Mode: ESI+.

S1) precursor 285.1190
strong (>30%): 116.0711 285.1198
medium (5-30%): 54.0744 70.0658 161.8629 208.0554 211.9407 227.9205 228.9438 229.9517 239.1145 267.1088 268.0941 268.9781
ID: Ion C11H17N4O5+, likely [M+H]+ of C11H16N4O5; structure open. Likely class: Carboxylic acids and derivatives. Eluted at 3.9 min.
Annotated peaks: 285.1198 C11H17N4O5+ (precursor); 268.0941 C11H14N3O5+ (NH3 lost); 267.1088 C11H15N4O4+ (H2O lost); 239.1145 C10H15N4O3+ (CH2O2 lost); 116.0711 C5H10NO2+ (C6H7N3O3 lost); 70.0658 C4H8N+

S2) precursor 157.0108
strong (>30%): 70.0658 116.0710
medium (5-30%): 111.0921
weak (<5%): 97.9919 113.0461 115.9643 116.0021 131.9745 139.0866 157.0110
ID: Not annotated. Eluted at 3.9 min.

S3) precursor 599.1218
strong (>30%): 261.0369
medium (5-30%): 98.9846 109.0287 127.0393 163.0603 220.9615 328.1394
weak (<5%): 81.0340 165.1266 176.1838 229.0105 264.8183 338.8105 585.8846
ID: Small ions: 127.0393 C6H7O3+, 109.0287 C6H5O2+. Eluted at 3.9 min.

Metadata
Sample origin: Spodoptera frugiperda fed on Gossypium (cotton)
Acquired on: Q Exactive
Preparation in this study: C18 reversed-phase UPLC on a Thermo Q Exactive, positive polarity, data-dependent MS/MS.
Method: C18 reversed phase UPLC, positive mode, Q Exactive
Material: larval midgut content
Study: Massive Cotton pos gutcontent faeces
